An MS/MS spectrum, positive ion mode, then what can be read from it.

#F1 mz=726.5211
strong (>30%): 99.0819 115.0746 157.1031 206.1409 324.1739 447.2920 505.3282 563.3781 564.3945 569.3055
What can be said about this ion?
Ion formula probably C37H77NO10P+. This ion alone may not settle the call. Retention 555 s.

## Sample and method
Source given for the study: environmental samples
Instrument: maXis
Preparation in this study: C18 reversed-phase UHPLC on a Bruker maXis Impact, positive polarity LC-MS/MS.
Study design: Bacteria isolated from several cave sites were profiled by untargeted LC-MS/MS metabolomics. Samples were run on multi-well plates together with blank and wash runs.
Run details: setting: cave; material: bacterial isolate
Title: Cave Bacteria Metabolic Profiling
MassIVE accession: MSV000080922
